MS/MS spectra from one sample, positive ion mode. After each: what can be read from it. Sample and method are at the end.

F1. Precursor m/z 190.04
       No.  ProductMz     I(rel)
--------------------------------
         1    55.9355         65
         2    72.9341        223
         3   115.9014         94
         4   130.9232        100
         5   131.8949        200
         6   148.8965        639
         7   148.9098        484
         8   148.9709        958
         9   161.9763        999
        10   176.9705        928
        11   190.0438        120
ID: Likely inorganic or metal-containing ion. This scan alone may not settle the call. Observed at 4.6 min.

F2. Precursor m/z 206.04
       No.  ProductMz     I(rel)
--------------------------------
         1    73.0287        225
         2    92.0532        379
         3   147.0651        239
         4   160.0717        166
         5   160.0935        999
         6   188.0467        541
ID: Likely inorganic or metal-containing ion. This scan alone may not settle the call. Observed at 4.6 min.

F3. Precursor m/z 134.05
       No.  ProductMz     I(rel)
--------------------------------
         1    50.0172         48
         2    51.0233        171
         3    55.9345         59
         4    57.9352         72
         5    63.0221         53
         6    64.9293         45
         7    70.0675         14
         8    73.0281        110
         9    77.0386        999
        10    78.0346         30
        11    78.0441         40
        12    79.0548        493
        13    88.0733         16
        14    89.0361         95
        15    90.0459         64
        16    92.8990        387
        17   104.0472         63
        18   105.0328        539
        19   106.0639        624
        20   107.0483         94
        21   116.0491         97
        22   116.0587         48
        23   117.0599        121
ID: Likely inorganic or metal-containing ion. This scan alone may not settle the call. Observed at 4.6 min.

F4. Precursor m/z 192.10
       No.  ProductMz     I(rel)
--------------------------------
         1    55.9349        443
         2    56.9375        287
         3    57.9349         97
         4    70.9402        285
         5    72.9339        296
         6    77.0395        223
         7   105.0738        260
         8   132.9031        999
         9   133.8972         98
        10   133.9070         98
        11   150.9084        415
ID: Likely inorganic or metal-containing ion. The spectrum may be mixed. Observed at 4.6 min.

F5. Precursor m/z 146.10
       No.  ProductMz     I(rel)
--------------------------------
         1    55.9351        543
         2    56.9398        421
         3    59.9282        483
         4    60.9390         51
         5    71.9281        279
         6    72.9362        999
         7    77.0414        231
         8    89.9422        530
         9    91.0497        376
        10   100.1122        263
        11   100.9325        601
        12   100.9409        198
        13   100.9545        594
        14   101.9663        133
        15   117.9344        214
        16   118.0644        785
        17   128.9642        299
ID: Likely inorganic or metal-containing ion. Observed at 4.6 min.

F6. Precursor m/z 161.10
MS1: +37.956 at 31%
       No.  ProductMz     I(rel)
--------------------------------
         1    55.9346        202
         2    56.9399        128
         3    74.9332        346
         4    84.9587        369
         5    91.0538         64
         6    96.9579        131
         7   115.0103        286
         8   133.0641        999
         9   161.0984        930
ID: Likely inorganic or metal-containing ion. This scan alone may not settle the call. Observed at 4.6 min.

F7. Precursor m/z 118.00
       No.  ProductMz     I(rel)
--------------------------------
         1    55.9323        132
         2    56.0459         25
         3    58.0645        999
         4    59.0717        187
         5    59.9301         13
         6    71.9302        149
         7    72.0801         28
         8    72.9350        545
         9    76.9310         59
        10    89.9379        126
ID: Likely inorganic or metal-containing ion. Observed at 4.6 min.

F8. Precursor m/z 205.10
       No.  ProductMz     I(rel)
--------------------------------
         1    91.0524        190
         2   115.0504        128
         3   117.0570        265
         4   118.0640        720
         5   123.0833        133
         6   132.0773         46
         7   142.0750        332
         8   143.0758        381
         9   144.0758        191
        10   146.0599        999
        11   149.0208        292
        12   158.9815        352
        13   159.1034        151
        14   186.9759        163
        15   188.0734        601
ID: Likely inorganic or metal-containing ion. This scan alone may not settle the call. Observed at 4.6 min.

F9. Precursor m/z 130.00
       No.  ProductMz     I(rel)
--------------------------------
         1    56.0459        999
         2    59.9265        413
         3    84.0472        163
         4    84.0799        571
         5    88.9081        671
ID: Likely inorganic or metal-containing ion. This scan alone may not settle the call. Observed at 4.6 min.

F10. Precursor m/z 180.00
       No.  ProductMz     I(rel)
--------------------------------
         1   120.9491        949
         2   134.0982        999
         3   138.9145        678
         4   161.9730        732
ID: Likely inorganic or metal-containing ion. This scan alone may not settle the call. Observed at 4.6 min.

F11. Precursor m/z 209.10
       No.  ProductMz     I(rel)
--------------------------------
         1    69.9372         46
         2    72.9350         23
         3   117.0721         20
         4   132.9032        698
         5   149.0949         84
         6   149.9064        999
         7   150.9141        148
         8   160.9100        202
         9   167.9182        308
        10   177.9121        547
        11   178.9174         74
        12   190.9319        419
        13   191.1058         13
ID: Likely inorganic or metal-containing ion. Observed at 4.6 min.

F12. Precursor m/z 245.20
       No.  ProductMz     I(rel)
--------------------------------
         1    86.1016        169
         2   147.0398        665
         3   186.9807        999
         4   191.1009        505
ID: Likely inorganic or metal-containing ion. This scan alone may not settle the call. Observed at 4.6 min.

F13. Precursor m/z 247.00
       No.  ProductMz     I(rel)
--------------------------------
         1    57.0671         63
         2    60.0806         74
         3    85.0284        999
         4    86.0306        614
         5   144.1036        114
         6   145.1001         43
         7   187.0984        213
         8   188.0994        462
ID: Small ions: 85.0284 C4H5O2+. Formula: undetermined. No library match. Observed at 4.6 min.

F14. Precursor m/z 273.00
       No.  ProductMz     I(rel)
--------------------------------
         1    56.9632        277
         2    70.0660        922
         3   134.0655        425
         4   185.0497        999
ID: Likely inorganic or metal-containing ion. This scan alone may not settle the call. Observed at 4.6 min.

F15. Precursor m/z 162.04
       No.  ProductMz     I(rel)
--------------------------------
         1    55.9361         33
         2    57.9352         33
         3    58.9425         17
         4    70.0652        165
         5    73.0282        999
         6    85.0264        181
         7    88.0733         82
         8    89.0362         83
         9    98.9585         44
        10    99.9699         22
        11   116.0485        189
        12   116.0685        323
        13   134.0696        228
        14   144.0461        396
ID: Small ions: 73.0282 C3H5O2+. Formula: undetermined. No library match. Observed at 4.6 min.

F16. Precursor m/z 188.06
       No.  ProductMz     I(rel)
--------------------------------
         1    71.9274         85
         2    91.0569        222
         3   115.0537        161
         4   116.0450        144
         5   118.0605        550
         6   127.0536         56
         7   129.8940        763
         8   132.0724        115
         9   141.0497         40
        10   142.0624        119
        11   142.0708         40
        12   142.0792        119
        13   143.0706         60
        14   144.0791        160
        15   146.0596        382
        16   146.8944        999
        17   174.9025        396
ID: Likely inorganic or metal-containing ion. This scan alone may not settle the call. Observed at 4.6 min.

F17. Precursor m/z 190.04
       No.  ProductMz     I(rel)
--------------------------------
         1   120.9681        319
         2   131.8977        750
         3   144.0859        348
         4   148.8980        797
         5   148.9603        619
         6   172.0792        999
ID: Likely inorganic or metal-containing ion. This scan alone may not settle the call. Observed at 4.6 min.

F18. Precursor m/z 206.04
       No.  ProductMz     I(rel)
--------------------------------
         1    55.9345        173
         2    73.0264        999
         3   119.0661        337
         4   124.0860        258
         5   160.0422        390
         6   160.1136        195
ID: Likely inorganic or metal-containing ion. This scan alone may not settle the call. Observed at 4.6 min.

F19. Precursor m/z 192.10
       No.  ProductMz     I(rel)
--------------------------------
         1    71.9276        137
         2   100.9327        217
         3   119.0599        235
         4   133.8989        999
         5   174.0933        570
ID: Likely inorganic or metal-containing ion. This scan alone may not settle the call. The spectrum may be mixed. Observed at 4.6 min.

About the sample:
Organism or sample type: Mus musculus
Instrument: ABI Sciex 5600 TripleTOF
Sample: treatment: none (chow diet); genotype: Ahr knockout (Ahr-/-); material: serum; chromatography: Reversed phase; ACQUITY UPLC BEH C18 (100 x 2.1mm,1.7um)
Data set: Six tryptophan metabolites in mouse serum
